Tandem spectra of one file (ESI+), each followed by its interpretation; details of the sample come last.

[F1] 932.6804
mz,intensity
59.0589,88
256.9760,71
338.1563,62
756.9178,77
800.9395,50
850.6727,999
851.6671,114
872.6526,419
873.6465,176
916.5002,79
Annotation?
Precursor loses C2H4O2 to 872.6526. Small ions: 59.0589 C2H7N2+. No formula scored well. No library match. Observed at 12.2 min. Energy setting: 20.

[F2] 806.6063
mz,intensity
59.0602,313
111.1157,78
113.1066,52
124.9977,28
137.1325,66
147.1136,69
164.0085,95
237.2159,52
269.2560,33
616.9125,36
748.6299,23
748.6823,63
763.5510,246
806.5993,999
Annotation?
Small ions: 113.1066 C6H13N2+, 111.1157 C8H15+, 59.0602 C2H7N2+. No formula scored well. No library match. Observed at 12.2 min. Energy setting: 20.

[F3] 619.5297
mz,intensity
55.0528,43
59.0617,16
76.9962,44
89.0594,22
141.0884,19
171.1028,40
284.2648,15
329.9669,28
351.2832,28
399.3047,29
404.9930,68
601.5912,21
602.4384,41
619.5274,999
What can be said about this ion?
Small ions: 89.0594 C4H9O2+, 59.0617 C2H7N2+, 55.0528 C4H7+. Often a marker: 89.0594 (polyethylene glycol unit); isomers are possible. No formula scored well. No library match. Observed at 12.2 min. Energy setting: 20.

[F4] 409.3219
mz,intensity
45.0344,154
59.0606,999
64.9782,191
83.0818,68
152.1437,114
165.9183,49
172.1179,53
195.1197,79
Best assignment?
Small ions: 152.1437 C10H18N+, 59.0606 C2H7N2+, 45.0344 C2H5O+. No formula scored well. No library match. Observed at 12.2 min. Energy setting: 20.

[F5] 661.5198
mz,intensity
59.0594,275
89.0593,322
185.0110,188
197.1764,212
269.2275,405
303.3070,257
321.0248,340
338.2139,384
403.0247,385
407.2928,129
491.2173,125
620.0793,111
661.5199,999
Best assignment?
The ion is C39H74KO5+. This ion alone may not settle the call. Observed at 12.2 min. Energy setting: 20.

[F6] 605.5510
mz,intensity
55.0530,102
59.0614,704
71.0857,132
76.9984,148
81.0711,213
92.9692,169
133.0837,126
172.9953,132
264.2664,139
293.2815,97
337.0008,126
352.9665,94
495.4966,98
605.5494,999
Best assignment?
Small ions: 81.0711 C6H9+, 71.0857 C5H11+, 59.0614 C2H7N2+. No formula scored well. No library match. Observed at 12.2 min. Energy setting: 20.

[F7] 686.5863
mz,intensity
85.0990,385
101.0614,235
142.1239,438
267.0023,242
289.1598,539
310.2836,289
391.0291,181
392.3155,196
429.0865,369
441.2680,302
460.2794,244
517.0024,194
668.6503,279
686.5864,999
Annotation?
Small ions: 101.0614 C5H9O2+. No formula scored well. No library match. Observed at 12.2 min. Energy setting: 20.

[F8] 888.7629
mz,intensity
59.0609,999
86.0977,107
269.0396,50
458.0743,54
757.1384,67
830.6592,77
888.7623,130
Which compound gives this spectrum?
Small ions: 86.0977 C5H12N+, 59.0609 C2H7N2+. No formula scored well. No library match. Observed at 12.2 min. Energy setting: 20.

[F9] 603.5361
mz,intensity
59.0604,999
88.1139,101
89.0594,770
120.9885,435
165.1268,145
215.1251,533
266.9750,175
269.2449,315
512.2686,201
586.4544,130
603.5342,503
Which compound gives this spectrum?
Small ions: 89.0594 C4H9O2+, 59.0604 C2H7N2+. Often a marker: 89.0594 (polyethylene glycol unit); isomers are possible. No formula scored well. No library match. Observed at 12.3 min. Energy setting: 20.

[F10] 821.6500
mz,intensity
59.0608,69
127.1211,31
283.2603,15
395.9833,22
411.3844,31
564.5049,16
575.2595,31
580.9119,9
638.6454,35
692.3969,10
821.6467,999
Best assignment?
Small ions: 127.1211 C7H15N2+, 59.0608 C2H7N2+. No formula scored well. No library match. Observed at 12.3 min. Energy setting: 20.

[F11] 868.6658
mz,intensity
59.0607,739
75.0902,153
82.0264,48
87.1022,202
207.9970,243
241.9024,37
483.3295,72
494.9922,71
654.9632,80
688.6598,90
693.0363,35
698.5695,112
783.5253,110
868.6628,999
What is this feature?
Small ions: 75.0902 C3H11N2+, 59.0607 C2H7N2+. No formula scored well. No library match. Observed at 12.3 min. Energy setting: 20.

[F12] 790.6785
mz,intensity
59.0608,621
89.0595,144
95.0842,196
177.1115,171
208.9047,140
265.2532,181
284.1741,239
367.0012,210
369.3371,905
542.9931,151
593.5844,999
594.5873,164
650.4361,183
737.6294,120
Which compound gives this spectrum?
Small ions: 89.0595 C4H9O2+, 59.0608 C2H7N2+. No formula scored well. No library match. Observed at 12.3 min. Energy setting: 20.

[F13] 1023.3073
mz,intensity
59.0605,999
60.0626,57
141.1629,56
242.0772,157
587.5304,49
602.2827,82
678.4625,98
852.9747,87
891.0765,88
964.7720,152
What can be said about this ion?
Small ions: 141.1629 C10H21+, 59.0605 C2H7N2+. No formula scored well. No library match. Observed at 12.3 min. Energy setting: 20.

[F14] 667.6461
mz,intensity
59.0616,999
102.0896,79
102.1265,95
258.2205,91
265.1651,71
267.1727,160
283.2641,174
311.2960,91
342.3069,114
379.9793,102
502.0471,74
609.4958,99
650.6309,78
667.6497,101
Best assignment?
Small ions: 102.1265 C6H16N+, 59.0616 C2H7N2+. No formula scored well. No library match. Observed at 12.3 min. Energy setting: 20.

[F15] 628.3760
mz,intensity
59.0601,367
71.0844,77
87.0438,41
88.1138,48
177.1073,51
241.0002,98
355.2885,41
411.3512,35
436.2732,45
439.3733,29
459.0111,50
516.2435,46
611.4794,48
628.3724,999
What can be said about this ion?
Small ions: 88.1138 C5H14N+, 71.0844 C5H11+, 59.0601 C2H7N2+. No formula scored well. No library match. Observed at 12.3 min. Energy setting: 20.

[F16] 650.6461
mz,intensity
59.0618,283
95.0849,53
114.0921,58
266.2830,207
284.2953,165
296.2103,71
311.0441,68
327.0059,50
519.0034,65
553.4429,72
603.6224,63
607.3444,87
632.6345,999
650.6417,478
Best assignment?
Precursor loses H2O to 632.6345. Likely the lipid Cer 42:1;O2 (C42H83NO3, [M+H]+). Observed at 12.3 min. Energy setting: 20.

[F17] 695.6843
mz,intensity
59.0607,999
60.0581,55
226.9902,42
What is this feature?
Small ions: 59.0607 C2H7N2+. Ranked ion formulas (unconfirmed): C47H87N2O+ (score 0.31, explains 71%). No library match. Observed at 12.4 min. Energy setting: 20.

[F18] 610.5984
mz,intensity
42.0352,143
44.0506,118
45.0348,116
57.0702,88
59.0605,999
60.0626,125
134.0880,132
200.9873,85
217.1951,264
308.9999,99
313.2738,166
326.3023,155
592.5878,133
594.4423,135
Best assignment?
Precursor loses H2O to 592.5878. Small ions: 59.0605 C2H7N2+, 44.0506 C2H6N+, 42.0352 C2H4N+. No formula scored well. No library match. Observed at 12.4 min. Energy setting: 20.

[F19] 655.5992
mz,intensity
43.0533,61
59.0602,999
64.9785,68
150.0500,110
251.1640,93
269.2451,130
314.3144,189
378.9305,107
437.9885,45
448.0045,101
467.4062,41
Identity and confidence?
The ion is C42H80NaO3+. This ion alone may not settle the call. Some main peaks are unassigned, so the spectrum may be mixed. Observed at 12.4 min. Energy setting: 20.

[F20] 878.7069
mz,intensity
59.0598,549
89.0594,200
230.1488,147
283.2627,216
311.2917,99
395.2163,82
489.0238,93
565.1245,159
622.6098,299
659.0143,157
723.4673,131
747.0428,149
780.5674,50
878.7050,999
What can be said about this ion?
Small ions: 89.0594 C4H9O2+, 59.0598 C2H7N2+. Often a marker: 89.0594 (polyethylene glycol unit); isomers are possible. No formula scored well. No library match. Observed at 12.4 min. Energy setting: 20.

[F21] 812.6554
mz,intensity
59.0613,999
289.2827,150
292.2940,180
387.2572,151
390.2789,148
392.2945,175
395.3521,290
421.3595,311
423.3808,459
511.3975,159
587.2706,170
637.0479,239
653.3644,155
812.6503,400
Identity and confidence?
Fragment formulas: 423.3808 C27H51O3+, 395.3521 C25H47O3+. Tentative composition C47H91NO7P+. Observed at 12.4 min. Energy setting: 20.

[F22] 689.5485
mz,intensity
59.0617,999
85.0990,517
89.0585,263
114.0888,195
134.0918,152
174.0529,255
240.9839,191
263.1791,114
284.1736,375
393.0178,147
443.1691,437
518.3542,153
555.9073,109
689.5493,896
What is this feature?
Small ions: 89.0585 C4H9O2+, 59.0617 C2H7N2+. Often a marker: 89.0585 (polyethylene glycol unit); isomers are possible. No formula scored well. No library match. Observed at 12.5 min. Energy setting: 20.

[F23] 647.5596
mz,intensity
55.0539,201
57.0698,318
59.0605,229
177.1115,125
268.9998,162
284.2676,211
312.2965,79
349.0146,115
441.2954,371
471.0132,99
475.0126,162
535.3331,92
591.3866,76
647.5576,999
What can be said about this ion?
Small ions: 59.0605 C2H7N2+, 57.0698 C4H9+, 55.0539 C4H7+. No formula scored well. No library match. The spectrum may be mixed. Observed at 12.5 min. Energy setting: 20.

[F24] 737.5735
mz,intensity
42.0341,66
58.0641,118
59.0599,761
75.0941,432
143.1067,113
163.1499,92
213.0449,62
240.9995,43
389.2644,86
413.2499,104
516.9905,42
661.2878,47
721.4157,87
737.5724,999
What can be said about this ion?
Small ions: 59.0599 C2H7N2+, 58.0641 C3H8N+, 42.0341 C2H4N+. No formula scored well. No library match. Observed at 12.6 min. Energy setting: 20.

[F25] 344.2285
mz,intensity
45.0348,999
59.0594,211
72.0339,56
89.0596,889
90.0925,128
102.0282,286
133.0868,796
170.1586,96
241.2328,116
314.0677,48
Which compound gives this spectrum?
Fragment formulas: 133.0868 C6H13O3+, 89.0596 C4H9O2+, 45.0348 C2H5O+. Likely heptaethylene glycol, OCCOCCOCCOCCOCCOCCOCCO or a close isomer (C14H30O8, [M+NH4]+). Likely class: Organooxygen compounds. Observed at 12.6 min. Energy setting: 20.
Chance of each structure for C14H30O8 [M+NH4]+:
  heptaethylene glycol, OCCOCCOCCOCCOCCOCCOCCO, p=43%
  not listed, p=57%

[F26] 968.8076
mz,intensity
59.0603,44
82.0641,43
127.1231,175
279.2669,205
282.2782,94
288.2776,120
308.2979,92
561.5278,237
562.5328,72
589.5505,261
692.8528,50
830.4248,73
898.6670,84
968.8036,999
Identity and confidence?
Small ions: 127.1231 C7H15N2+, 59.0603 C2H7N2+. No formula scored well. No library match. Observed at 12.7 min. Energy setting: 20.

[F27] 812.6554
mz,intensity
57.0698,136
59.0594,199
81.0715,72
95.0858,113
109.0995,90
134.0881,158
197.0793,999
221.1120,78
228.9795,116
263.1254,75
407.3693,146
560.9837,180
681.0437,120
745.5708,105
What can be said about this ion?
Small ions: 81.0715 C6H9+, 59.0594 C2H7N2+, 57.0698 C4H9+. No formula scored well. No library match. Observed at 12.8 min. Energy setting: 20.

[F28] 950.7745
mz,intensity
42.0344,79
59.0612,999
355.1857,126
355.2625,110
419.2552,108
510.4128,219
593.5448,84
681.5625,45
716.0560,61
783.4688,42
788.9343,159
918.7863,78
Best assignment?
Small ions: 59.0612 C2H7N2+, 42.0344 C2H4N+. No formula scored well. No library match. Observed at 12.8 min. Energy setting: 20.

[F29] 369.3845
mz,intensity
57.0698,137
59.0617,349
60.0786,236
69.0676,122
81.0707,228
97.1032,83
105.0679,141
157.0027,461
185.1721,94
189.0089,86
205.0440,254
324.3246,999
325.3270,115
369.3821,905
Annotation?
Precursor loses C2H7N to 324.3246. Small ions: 81.0707 C6H9+, 59.0617 C2H7N2+, 57.0698 C4H9+. No formula scored well. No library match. The spectrum may be mixed. Observed at 12.9 min. Energy setting: 20.

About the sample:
Organism listed for the study: Mesocricetus auratus
Acquired on: Agilent 6545 QTOF
Sample metadata: material: Brain; chromatography: Reversed phase; Agilent InfinityLab Poroshell 120 EC-C18 (100 x 3mm,2.7um)
Title: Advanced Lipidomics Using UHPLC-ESI-QTOF-MS/MS Reveals Novel Lipids in Hibernating Syrian Hamsters
Repository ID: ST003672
